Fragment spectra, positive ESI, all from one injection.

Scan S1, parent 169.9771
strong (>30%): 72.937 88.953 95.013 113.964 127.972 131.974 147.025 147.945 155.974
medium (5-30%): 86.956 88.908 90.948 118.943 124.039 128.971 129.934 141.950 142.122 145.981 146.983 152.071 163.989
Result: Likely inorganic or metal-containing ion. Elutes at 12.1 min.

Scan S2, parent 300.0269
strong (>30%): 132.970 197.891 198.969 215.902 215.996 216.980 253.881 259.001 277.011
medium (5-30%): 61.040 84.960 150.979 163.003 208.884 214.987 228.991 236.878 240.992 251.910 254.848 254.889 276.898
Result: Likely inorganic or metal-containing ion. Elutes at 12.4 min.

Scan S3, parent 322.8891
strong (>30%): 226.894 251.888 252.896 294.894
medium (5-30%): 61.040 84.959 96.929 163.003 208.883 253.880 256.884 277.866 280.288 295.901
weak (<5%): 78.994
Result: Likely inorganic or metal-containing ion. Elutes at 12.4 min.

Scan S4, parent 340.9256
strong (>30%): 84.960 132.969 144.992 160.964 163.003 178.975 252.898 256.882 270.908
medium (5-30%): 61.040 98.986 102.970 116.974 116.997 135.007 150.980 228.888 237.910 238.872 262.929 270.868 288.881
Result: Likely inorganic or metal-containing ion. Elutes at 12.4 min.

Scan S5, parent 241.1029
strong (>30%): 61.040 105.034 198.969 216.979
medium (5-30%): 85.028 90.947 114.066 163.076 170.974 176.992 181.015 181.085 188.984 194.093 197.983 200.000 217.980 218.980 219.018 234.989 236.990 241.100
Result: Precursor loses C6H12O6 to 61.040. Small ions: 114.066 C4H8N3O+, 85.028 C4H5O2+. Elutes at 12.5 min.

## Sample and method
Source: Homo sapiens
Acquired on: Q Exactive
Sample: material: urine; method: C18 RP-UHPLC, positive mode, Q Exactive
Title: IIN - Seed Urine Data
MassIVE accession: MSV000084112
